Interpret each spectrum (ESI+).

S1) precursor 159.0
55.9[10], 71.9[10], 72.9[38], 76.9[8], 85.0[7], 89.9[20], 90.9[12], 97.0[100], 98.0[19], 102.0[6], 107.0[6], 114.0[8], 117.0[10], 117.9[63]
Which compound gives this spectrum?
Reads as inorganic or metal-containing ion. Confidence 0.80. Retention 3 s.

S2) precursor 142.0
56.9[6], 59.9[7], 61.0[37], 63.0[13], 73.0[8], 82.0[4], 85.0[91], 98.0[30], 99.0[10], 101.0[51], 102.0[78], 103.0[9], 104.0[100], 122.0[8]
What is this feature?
Reads as inorganic or metal-containing ion. Confidence 0.80. Retention 72 s.

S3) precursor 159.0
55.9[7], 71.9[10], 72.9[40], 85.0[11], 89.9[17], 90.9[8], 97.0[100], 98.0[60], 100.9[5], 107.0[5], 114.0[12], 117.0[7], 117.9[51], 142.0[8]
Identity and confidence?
Reads as inorganic or metal-containing ion. Confidence 0.80. Retention 124 s.

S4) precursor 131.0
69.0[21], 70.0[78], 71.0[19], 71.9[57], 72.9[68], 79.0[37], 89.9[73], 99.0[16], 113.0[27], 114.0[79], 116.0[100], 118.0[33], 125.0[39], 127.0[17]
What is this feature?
Reads as inorganic or metal-containing ion. Confidence 0.80. Retention 17 s.

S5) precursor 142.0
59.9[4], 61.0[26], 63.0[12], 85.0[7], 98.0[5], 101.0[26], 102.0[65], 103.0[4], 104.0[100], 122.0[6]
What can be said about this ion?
Reads as inorganic or metal-containing ion. Confidence 0.80. Retention 4 s.

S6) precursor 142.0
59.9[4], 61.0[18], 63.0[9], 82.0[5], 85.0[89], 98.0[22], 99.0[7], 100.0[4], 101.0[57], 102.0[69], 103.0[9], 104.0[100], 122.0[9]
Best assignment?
Reads as inorganic or metal-containing ion. Confidence 0.80. Retention 106 s.

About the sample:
Source: Allium sativum
Acquired on: Xevo G2-S QTof
Extract: ethanol (100%)
Setting: Sablayan, Occidental Mindoro, native garlic
Material: garlic cloves
Latitude and longitude as deposited: 32.88 N, 117.23 W
Title: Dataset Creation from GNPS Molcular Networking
